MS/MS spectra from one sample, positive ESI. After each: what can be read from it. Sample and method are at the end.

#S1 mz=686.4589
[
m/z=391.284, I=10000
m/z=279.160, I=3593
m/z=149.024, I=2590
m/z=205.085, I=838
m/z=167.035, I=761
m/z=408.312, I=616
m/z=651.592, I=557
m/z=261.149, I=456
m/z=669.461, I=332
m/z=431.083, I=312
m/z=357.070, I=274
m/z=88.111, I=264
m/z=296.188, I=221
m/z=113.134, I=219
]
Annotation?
Ion formula probably C40H64NO8+. This ion alone may not settle the call. Estimated probability 0.52. RT = 8.2 min.
Assigned peaks: 149.024: C8H5O3+ | 167.035: C8H7O4+ | 205.085: C12H13O3+ | 261.149: C16H21O3+ | 279.160: C16H23O4+ | 391.284: C24H39O4+ | 408.312: C24H42NO4+

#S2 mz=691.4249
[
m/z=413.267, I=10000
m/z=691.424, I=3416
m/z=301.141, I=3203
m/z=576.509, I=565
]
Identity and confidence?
Ion formula probably C40H60NaO8+. Estimated probability 0.59. RT = 8.2 min.
Assigned peaks: 301.141: C16H22NaO4+ | 691.424: C40H60NaO8+ precursor

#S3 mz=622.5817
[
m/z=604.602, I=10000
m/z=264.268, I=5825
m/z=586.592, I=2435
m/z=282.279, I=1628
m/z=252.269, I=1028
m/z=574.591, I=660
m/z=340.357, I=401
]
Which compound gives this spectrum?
The ion is C39H76NO4+. Some main peaks are unassigned, so the spectrum may be mixed. RT = 8.4 min

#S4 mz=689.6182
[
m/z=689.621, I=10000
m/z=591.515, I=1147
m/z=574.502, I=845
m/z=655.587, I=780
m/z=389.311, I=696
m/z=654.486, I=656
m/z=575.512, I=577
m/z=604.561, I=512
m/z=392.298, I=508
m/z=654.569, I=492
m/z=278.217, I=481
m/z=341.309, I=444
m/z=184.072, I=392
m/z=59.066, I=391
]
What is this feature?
No annotation. RT = 8.4 min

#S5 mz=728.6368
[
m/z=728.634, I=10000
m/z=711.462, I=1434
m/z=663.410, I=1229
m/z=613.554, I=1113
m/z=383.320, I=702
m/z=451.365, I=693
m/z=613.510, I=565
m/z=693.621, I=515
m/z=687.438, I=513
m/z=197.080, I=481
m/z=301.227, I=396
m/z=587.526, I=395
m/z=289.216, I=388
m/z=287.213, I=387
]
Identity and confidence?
Unknown. RT = 8.9 min

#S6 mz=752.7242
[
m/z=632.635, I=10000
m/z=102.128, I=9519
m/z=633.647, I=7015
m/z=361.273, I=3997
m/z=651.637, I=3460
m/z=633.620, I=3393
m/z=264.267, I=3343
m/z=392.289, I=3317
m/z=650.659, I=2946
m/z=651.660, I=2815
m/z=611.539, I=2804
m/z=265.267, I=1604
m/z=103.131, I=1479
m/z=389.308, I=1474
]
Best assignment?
Fragments with one fitting formula: 102.128 C6H16N+. RT = 8.9 min

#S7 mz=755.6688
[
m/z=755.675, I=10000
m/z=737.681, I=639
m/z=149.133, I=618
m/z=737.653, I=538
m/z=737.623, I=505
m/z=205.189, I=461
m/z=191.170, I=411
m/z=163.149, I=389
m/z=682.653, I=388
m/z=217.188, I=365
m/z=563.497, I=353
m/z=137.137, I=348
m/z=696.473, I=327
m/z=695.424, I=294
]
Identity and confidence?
Fragments with one fitting formula: 163.149 C12H19+, 149.133 C11H17+. RT = 9.4 min

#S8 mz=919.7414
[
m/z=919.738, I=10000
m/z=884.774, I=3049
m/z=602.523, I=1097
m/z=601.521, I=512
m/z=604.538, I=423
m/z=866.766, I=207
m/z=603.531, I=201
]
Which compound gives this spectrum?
The ion is C57H100NaO7+. This ion alone may not settle the call. RT = 9.5 min

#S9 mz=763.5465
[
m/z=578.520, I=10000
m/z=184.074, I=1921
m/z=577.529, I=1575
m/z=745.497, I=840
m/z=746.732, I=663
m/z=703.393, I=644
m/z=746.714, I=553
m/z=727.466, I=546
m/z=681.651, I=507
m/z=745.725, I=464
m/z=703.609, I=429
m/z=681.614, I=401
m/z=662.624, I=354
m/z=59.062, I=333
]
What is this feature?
Ion formula probably C41H80O10P+. Estimated probability 0.55. RT = 9.6 min.
Assigned peaks: 184.074: C9H12O4+• | 577.529: C34H74O4P+ (loss of C7H6O6)
Ranked candidates for C41H79O10P [M+H]+: CCCCCCCCC=CCCCCCCCC(=O)OC(COC(=O)CCCCCCCCCCCCCCC)COP(=O)(O)OCC(O)CCO (0.40) | not listed (0.60)

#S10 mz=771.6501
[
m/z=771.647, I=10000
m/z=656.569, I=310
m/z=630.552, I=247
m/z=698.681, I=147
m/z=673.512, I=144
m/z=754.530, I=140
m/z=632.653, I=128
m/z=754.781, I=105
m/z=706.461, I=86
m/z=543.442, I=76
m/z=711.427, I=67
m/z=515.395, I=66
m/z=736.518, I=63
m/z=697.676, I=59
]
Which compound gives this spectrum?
The ion is C47H88NaO6+. This ion alone may not settle the call. RT = 9.8 min

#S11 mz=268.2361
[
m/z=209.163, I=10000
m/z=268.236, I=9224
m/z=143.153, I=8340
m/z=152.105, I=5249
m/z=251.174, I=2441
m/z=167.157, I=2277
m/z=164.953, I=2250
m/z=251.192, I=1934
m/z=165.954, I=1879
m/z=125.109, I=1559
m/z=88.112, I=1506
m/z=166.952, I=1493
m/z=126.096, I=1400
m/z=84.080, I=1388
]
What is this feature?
Losses from the precursor: C3H9N to 209.163. Fragments with one fitting formula: 143.153 C8H19N2+, 88.112 C5H14N+, 84.080 C5H10N+. RT = 9.9 min

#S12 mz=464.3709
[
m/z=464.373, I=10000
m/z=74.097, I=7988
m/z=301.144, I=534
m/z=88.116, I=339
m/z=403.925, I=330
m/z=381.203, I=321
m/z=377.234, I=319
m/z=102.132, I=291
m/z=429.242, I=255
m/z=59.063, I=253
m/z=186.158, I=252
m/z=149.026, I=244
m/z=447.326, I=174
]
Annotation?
Fragments with one fitting formula: 74.097 C4H12N+. Formula candidates: C28H50NO4+ 0.09. RT = 9.9 min

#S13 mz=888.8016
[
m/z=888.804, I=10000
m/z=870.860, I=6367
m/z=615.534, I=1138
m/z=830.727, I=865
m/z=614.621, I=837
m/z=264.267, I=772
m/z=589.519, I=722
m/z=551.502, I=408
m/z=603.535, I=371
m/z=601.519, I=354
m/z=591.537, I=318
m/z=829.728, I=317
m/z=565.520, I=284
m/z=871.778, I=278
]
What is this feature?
The ion is C56H106NO6+. RT = 10.6 min

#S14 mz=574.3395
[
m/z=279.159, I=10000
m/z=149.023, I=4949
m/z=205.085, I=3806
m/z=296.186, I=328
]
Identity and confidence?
Formula candidates: C32H48NO8+ 0.37; C29H52NO8S+ 0.31. RT = 10.8 min

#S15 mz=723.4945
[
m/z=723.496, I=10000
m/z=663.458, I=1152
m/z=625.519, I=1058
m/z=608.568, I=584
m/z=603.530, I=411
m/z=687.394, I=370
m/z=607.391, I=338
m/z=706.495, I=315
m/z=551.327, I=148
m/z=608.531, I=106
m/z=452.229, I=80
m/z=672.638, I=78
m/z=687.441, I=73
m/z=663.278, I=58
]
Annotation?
Ion formula probably C39H73NaO8P+. This ion alone may not settle the call. RT = 12.0 min

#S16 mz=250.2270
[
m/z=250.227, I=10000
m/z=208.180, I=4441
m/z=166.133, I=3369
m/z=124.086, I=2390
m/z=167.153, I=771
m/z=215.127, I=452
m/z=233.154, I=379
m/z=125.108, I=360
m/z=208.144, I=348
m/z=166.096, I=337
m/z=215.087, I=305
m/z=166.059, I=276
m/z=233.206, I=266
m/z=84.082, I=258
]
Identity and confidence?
Ion C15H28N3+, likely [M+H]+ of C15H27N3; structure open. Estimated probability 0.72. RT = 12.1 min.
Assigned peaks: 124.086: C6H10N3+ (loss of C9H18) | 125.108: C7H13N2+ (loss of C8H15N) | 166.133: C9H16N3+ (loss of C6H12) | 208.180: C12H22N3+ (loss of C3H6) | 250.227: C15H28N3+ precursor

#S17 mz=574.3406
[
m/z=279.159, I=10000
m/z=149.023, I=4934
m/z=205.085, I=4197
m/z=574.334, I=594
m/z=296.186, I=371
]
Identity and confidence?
Tentatively Dibutyl phthalate, CCCCOC(=O)c1ccccc1C(=O)OCCCC or a related isomer (C16H22O4, [2M+NH4]+). This ion alone may not settle the call. Estimated probability 0.69. RT = 12.3 min.
Assigned peaks: 149.023: C8H5O3+ | 205.085: C12H13O3+ | 279.159: C16H23O4+ | 574.334: C32H48NO8+ precursor

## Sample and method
Organism: Mus musculus
Study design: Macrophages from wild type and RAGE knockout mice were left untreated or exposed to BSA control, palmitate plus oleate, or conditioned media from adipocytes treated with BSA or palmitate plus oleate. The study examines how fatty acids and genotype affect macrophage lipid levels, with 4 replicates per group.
Method: QTOF positive mode
Genotype: wild type
Treatment: BSA (control)
Material: macrophages
Title: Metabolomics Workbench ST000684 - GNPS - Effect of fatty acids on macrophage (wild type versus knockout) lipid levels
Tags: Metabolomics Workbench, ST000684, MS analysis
